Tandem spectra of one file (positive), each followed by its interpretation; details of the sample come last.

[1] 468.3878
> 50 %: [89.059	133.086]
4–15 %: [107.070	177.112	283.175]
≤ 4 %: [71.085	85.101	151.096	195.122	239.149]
Likely formula C24H50O7 ([M+NH4]+, ion C24H54NO7+). Likely class: Organooxygen compounds. (p = 0.83). Eluted at 1146 s.
Peak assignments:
  107.070: C4H11O3+
  283.175: C12H27O7+
Possible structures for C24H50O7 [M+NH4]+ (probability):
  Hexaethylene glycol monododecyl ether, CCCCCCCCCCCCOCCOCCOCCOCCOCCOCCO (38%)
  CCCCCCCCCCC(C)OCCOCCOCCOCCOCCOCCO (in silico) (5%)
  other (57%)

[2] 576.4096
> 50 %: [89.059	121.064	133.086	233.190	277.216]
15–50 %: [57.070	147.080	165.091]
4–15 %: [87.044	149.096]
[M+NH4]+ of C30H54O9; best candidate, uncertain: Anapoe-X-114, CC(C)(C)CC(C)(C)c1ccc(OCCOCCOCCOCCOCCOCCOCCOCCO)cc1. (p = 0.51). Eluted at 1126 s.
Peak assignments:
  57.070: C4H9+
  87.044: C4H7O2+
  89.059: C4H9O2+
  121.064: C8H9O+
  133.086: C6H13O3+
  147.080: C10H11O+
  149.096: C10H13O+
  165.091: C10H13O2+
  233.190: C16H25O+
  277.216: C18H29O2+
Possible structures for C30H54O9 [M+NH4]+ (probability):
  Anapoe-X-114, CC(C)(C)CC(C)(C)c1ccc(OCCOCCOCCOCCOCCOCCOCCOCCO)cc1 (51%)
  CCCCCCCCc1ccc(OCCOCCOCCOCCOCCOCCOCCOCCO)cc1 (11%)
  other (38%)

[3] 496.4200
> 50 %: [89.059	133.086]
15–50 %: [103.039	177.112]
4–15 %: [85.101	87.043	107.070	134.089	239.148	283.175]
Likely formula C26H54O7 ([M+NH4]+, ion C26H58NO7+). (p = 0.89). Eluted at 1150 s.
Peak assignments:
  85.101: C6H13+
  87.043: C4H7O2+
  103.039: C4H7O3+
  107.070: C4H11O3+
  239.148: C10H23O6+
  283.175: C12H27O7+
Possible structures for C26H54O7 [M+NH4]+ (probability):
  3,6,9,12,15,18-Hexaoxadotriacontan-1-ol, CCCCCCCCCCCCCCOCCOCCOCCOCCOCCOCCO (30%)
  CCCCCCCCCCCCC(C)OCCOCCOCCOCCOCCOCCO (in silico) (7%)
  other (63%)

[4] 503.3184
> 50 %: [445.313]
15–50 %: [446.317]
Tentative composition C24H48NaO9+. (p = 0.59). Eluted at 1115 s.
Peak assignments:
  445.313: C22H46NaO7+ (loss of C2H2O2)
Possible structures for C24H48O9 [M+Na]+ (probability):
  CCCCCCCCCCOCCOCCOCCOCCOCCOCCOCC(=O)O (43%)
  other (57%)

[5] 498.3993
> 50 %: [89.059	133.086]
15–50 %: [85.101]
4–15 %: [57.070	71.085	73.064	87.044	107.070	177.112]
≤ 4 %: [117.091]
Tentatively CCCCCCCCCCCOCCOCCOCCOCCOCCOCCOCCO or a related isomer (C25H52O8, [M+NH4]+). (p = 0.69). Eluted at 1149 s.
Peak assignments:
  57.070: C4H9+
  71.085: C5H11+
  73.064: C4H9O+
  85.101: C6H13+
  87.044: C4H7O2+
  89.059: C4H9O2+
  107.070: C4H11O3+
  133.086: C6H13O3+
  177.112: C8H17O4+
Possible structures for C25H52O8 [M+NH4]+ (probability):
  CCCCCCCCCCCOCCOCCOCCOCCOCCOCCOCCO (69%)
  other (31%)

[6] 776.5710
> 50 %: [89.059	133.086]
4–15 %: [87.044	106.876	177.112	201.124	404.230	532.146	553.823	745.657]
Tentative composition C38H82NO14+. The call may need more than this one scan. (p = 0.69). Eluted at 1139 s.
Peak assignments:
  87.044: C4H7O2+
  89.059: C4H9O2+
  133.086: C6H13O3+
  177.112: C8H17O4+
Possible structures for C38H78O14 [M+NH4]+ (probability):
  CCCCCCCCCCCCOCCOCCOCCOCCOCCOCCOCCOCCOCCOCCOCCOCCOCCO (23%)
  other (77%)

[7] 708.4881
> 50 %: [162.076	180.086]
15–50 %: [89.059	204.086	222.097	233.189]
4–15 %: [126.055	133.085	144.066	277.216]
The ion is C36H70NO12+. Likely class: Benzene and substituted derivatives. This scan alone may not settle the call. (p = 0.95). Eluted at 1122 s.
Peak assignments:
  89.059: C4H9O2+
  133.085: C6H13O3+
  162.076: C6H12NO4+
  180.086: C6H14NO5+
  204.086: C8H14NO5+
  222.097: C8H16NO6+
  233.189: C16H25O+
  277.216: C18H29O2+

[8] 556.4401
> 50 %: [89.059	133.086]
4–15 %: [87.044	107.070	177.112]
Likely Octaethylene glycol monododecyl ether, CCCCCCCCCCCCOCCOCCOCCOCCOCCOCCOCCOCCO or a close isomer (C28H58O9, [M+NH4]+). (p = 0.72). Eluted at 1145 s.
Peak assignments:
  87.044: C4H7O2+
  89.059: C4H9O2+
  107.070: C4H11O3+
  133.086: C6H13O3+
  177.112: C8H17O4+
Possible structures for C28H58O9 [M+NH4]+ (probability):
  Octaethylene glycol monododecyl ether, CCCCCCCCCCCCOCCOCCOCCOCCOCCOCCOCCOCCO (72%)
  other (28%)

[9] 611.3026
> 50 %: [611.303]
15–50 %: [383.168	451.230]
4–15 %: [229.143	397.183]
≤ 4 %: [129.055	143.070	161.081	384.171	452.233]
Tentative composition C29H48NaO12+. (p = 0.88). Eluted at 1137 s.
Peak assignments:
  129.055: C6H9O3+
  143.070: C7H11O3+
  161.081: C7H13O4+
  229.143: C12H21O4+
  383.168: C17H28NaO8+
  397.183: C18H30NaO8+
  451.230: C22H36NaO8+
  611.303: precursor

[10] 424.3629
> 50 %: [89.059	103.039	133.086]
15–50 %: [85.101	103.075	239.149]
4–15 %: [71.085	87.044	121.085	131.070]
Tentatively Laureth-5, CCCCCCCCCCCCOCCOCCOCCOCCOCCO or a related isomer (C22H46O6, [M+NH4]+). Likely class: Organooxygen compounds. (p = 0.61). Eluted at 1151 s.
Peak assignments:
  71.085: C5H11+
  85.101: C6H13+
  87.044: C4H7O2+
  103.039: C4H7O3+
  103.075: C5H11O2+
  121.085: C5H13O3+
  131.070: C6H11O3+
  239.149: C10H23O6+
Possible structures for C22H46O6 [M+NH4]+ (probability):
  Laureth-5, CCCCCCCCCCCCOCCOCCOCCOCCOCCO (61%)
  CCCCCCCCCCC(C)OCCOCCOCCOCCOCCO (9%)
  CCCCCCCCC(C)CCOCCOCCOCCOCCOCCO (4%)
  other (26%)

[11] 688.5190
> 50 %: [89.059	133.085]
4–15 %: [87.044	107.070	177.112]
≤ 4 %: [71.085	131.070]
Likely formula C34H70O12 ([M+NH4]+, ion C34H74NO12+). (p = 0.86). Eluted at 1141 s.
Peak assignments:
  87.044: C4H7O2+
  89.059: C4H9O2+
  107.070: C4H11O3+
  133.085: C6H13O3+
  177.112: C8H17O4+
Possible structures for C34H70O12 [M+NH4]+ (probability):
  CCCCCCCCCCCCOCCOCCOCCOCCOCCOCCOCCOCCOCCOCCOCCO (36%)
  CCCCCCCCCCC(C)OCCOCCOCCOCCOCCOCCOCCOCCOCCOCCOCCO (in silico) (4%)
  other (60%)

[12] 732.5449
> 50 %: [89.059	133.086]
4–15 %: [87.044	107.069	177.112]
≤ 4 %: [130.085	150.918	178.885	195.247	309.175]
Tentatively CCCCCCCCCCCCOCCOCCOCCOCCOCCOCCOCCOCCOCCOCCOCCOCCO or a related isomer (C36H74O13, [M+NH4]+). Likely class: Organooxygen compounds. (p = 0.57). Eluted at 1139 s.
Peak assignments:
  87.044: C4H7O2+
  89.059: C4H9O2+
  107.069: C4H11O3+
  133.086: C6H13O3+
  177.112: C8H17O4+
Possible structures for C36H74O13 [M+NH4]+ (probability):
  CCCCCCCCCCCCOCCOCCOCCOCCOCCOCCOCCOCCOCCOCCOCCOCCO (57%)
  CCCCCCCCCCCCC(O)COCCOCCOCCOCCOCCOCCOCCOCCOCCOCCOCCO (3%)
  other (40%)

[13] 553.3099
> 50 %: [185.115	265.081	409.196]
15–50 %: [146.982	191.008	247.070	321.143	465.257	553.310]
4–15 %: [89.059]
Likely formula C24H51O10P ([M+Na]+, ion C24H51NaO10P+). (p = 0.84). Eluted at 1134 s.
Peak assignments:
  89.059: C4H9O2+
  146.982: C2H5NaO4P+
  185.115: C8H18NaO3+
  191.008: C4H9NaO5P+
  247.070: C8H17NaO5P+
  265.081: C8H19NaO6P+
  321.143: C12H27NaO6P+
  409.196: C16H35NaO8P+
  465.257: C20H43NaO8P+ (loss of C4H8O2)
  553.310: precursor
Possible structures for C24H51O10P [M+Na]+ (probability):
  tris[2-(2-butoxyethoxy)ethyl] phosphate, CCCCOCCOCCOP(=O)(OCCOCCOCCCC)OCCOCCOCCCC (48%)
  tris[1-(1-butoxyethoxy)ethyl] phosphate, CCCCOC(C)OC(C)OP(=O)(OC(C)OC(C)OCCCC)OC(C)OC(C)OCCCC (3%)
  CC(C)COCCOCCOP(=O)(OCCOCCOCC(C)C)OCCOCCOCC(C)C (in silico) (3%)
  other (46%)

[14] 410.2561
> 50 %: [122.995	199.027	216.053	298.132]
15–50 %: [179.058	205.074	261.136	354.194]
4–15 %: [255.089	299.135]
Tentative composition C21H37N3O3P+. (p = 0.59). Eluted at 1148 s.
Peak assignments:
  179.058: C5H12N2O3P+
  199.027: C7H8N2O3P+
  205.074: C7H14N2O3P+
  216.053: C7H11N3O3P+
  255.089: C11H16N2O3P+
  261.136: C11H22N2O3P+
  298.132: C13H21N3O3P+
  354.194: C17H29N3O3P+ (loss of C4H8)

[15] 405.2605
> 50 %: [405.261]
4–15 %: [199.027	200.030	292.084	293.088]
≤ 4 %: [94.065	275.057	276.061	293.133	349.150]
The ion is C22H38NaO5+. This scan alone may not settle the call. Eluted at 1128 s.

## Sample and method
Source given for the study: environmental samples
Mass spectrometer: Q Exactive
Preparation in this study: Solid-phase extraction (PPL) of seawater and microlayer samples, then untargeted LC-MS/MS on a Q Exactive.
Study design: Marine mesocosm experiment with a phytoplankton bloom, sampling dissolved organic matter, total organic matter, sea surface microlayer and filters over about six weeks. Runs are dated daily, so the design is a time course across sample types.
Extract: solid-phase extraction (PPL)
Material: sea surface microlayer
Setting: seaspray mesocosm
Dataset: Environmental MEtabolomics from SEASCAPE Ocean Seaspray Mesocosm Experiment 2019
